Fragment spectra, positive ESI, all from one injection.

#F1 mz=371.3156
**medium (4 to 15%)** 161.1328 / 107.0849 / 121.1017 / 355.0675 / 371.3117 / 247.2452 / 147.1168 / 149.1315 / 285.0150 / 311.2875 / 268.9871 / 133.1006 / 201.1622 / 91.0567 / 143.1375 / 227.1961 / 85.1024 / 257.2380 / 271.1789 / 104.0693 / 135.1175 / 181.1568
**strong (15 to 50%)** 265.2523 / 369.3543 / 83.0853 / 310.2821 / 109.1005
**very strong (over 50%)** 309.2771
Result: Composition C22H43O4+; not identified further. Eluted at 7.8 min.

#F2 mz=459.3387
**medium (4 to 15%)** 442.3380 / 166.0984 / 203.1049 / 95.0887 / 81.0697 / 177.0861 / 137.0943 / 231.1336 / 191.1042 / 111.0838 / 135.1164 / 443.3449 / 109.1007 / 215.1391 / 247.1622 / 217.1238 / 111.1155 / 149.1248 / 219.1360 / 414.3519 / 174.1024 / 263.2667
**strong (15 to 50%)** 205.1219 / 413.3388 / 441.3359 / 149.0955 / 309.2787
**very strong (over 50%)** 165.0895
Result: Low-mass fragments fit 149.0955 C10H13O+, 135.1164 C10H15+, 109.1007 C8H13+, 81.0697 C6H9+. Formula: undetermined. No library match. Eluted at 7.8 min.

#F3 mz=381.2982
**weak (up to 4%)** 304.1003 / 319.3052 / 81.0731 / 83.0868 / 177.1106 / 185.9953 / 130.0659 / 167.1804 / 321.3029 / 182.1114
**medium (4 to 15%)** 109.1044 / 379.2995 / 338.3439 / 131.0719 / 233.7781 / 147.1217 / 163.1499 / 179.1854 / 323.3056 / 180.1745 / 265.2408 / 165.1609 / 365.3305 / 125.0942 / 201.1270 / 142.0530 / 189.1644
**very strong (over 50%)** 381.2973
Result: Tentative composition C23H41O4+. This scan alone may not settle the call. Eluted at 7.8 min.

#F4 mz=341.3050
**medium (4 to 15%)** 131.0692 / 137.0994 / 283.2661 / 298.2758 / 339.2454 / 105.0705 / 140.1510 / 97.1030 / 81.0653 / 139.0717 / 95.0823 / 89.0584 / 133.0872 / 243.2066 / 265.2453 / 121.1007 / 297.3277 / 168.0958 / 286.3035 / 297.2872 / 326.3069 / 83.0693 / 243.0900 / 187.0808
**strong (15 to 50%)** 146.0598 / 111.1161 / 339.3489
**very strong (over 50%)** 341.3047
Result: Tentative composition C21H41O3+. Eluted at 7.8 min.

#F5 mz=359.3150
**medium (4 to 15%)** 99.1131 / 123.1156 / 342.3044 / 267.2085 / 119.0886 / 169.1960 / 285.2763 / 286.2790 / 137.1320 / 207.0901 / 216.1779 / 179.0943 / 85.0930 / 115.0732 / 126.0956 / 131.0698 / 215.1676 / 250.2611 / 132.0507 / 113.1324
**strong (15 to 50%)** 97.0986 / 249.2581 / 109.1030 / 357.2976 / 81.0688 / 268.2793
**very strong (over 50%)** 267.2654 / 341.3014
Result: Composition C21H43O4+; not identified further. Some main peaks are unassigned, so the spectrum may be mixed. Eluted at 7.8 min.

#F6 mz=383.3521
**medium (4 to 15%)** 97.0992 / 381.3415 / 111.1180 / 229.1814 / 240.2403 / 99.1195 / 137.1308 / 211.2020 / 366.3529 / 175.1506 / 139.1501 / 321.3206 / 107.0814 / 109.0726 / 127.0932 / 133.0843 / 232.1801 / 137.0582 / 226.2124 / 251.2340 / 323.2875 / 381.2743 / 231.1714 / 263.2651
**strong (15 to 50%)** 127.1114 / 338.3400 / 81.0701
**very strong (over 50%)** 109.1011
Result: Likely formula C24H46O3 ([M+H]+, ion C24H47O3+). Eluted at 7.8 min.
Assigned peaks: 81.0701 C6H9+; 109.1011 C8H13+; 127.1114 C8H15O+

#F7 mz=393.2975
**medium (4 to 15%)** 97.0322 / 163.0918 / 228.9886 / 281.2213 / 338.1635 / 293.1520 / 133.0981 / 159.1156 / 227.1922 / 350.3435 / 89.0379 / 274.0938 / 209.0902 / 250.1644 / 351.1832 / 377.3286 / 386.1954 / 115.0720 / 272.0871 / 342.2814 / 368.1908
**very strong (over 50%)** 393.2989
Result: Tentative composition C22H42NaO4+. This ion alone may not settle the call. Eluted at 7.8 min.

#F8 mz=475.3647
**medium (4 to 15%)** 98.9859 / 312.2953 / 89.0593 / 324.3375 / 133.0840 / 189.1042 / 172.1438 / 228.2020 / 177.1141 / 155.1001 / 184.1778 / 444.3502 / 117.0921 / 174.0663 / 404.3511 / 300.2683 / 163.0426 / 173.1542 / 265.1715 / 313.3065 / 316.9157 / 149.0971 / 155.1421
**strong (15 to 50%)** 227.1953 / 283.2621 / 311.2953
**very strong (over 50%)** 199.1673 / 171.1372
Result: Low-mass fragments fit 172.1438 C8H18N3O+, 89.0593 C4H9O2+. Formula: undetermined. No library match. Eluted at 7.9 min.

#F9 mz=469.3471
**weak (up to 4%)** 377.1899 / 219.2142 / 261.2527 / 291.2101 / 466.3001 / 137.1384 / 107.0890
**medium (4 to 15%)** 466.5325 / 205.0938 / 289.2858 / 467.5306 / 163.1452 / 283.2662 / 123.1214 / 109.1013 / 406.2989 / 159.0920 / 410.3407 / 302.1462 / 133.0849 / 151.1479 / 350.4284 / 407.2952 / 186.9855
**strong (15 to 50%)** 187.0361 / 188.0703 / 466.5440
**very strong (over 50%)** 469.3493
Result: Low-mass fragments fit 151.1479 C11H19+, 109.1013 C8H13+. Formula: undetermined. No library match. Eluted at 7.8 min.

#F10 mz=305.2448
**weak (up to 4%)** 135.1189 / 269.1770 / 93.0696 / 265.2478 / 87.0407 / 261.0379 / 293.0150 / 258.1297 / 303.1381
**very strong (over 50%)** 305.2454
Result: Composition C18H34NaO2+; not identified further. This ion alone may not settle the call. Eluted at 7.7 min.

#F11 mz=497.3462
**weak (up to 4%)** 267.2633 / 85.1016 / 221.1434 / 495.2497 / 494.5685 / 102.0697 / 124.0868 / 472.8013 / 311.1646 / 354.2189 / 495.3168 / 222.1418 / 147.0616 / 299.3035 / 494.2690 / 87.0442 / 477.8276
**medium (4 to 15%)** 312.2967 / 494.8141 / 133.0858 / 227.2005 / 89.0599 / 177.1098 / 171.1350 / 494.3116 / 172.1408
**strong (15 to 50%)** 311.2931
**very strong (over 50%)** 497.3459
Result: Tentative composition C28H49O7+. This scan alone may not settle the call. Eluted at 7.9 min.
Assigned peaks: 85.1016 C6H13+; 227.2005 C14H27O2+; 311.2931 C20H39O2+; 497.3459 precursor

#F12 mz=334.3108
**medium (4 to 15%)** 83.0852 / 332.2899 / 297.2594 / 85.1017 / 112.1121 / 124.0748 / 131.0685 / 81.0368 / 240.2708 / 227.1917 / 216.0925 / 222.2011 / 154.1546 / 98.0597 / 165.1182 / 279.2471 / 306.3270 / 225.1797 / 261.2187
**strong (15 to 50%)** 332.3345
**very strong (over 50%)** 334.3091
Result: Composition C22H40NO+; not identified further. This scan alone may not settle the call. Eluted at 7.8 min.

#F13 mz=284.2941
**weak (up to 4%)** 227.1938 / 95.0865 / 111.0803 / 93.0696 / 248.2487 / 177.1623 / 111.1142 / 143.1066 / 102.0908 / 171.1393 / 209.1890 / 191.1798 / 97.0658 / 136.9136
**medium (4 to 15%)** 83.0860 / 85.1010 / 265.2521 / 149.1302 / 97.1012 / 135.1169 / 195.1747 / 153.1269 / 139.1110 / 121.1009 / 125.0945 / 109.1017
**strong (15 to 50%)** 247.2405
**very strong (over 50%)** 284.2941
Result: Likely formula C18H37NO ([M+H]+, ion C18H38NO+). Eluted at 7.7 min.

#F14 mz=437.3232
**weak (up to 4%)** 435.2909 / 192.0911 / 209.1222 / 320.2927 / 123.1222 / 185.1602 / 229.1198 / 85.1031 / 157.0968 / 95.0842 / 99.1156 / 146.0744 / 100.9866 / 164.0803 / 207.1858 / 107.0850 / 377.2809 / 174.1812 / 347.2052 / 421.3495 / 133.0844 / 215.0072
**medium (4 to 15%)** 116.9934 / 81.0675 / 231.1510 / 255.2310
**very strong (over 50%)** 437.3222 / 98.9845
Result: Tentative composition C24H46NaO5+. This ion alone may not settle the call. Eluted at 7.8 min.
Assigned peaks: 255.2310 C16H31O2+; 437.3222 precursor

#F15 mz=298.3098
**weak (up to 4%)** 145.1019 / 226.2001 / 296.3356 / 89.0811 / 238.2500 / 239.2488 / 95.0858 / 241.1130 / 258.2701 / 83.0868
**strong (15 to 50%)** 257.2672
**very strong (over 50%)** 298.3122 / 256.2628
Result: Mass differences fit C3H6 to 256.2628. Ranked ion formulas (unconfirmed): C19H40NO+ 0.56. The first would be C19H39NO as [M+H]+. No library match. Eluted at 7.9 min.

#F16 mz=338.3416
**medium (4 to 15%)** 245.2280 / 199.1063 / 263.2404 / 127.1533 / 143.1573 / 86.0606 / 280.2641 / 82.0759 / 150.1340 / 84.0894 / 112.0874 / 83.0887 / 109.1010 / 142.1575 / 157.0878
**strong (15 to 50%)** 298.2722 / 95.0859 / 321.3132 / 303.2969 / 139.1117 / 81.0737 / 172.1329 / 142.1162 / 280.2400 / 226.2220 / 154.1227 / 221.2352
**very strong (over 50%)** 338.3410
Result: Tentative composition C22H44NO+. Some main peaks are unassigned, so the spectrum may be mixed. Eluted at 7.7 min.

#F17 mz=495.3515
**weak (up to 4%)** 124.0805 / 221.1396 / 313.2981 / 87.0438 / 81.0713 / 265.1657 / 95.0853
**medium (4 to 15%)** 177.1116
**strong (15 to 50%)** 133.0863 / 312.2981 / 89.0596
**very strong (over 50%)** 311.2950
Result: Low-mass fragments fit 89.0596 C4H9O2+. Often a marker: 89.0596 (polyethylene glycol unit); isomers are possible. Ranked ion formulas (unconfirmed): C25H51O9+ 0.31. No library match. Eluted at 7.9 min.

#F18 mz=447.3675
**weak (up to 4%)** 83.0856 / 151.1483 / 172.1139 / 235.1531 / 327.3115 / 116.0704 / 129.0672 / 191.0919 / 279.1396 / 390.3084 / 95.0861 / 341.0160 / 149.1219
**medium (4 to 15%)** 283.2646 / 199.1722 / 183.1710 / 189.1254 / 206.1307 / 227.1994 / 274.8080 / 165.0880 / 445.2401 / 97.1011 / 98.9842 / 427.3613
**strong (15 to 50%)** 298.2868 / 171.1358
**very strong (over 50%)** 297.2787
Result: Tentative composition C25H51O6+. Eluted at 7.9 min.
Assigned peaks: 97.1011 C7H13+; 227.1994 C14H27O2+; 297.2787 C19H37O2+

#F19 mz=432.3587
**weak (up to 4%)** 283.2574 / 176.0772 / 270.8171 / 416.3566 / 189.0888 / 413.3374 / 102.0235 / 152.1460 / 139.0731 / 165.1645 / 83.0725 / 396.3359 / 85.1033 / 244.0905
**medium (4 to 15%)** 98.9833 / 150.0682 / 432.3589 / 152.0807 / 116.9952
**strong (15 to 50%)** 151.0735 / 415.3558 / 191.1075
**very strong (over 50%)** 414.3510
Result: Tentative composition C26H46N3O2+. This scan alone may not settle the call. Eluted at 7.8 min.

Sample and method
Sample origin: Homo sapiens
Mass spectrometer: maXis
Study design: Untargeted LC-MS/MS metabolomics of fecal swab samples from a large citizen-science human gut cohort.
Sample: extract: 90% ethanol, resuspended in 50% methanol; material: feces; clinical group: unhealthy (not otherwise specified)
Project: AmericanGut3K dataset
Repository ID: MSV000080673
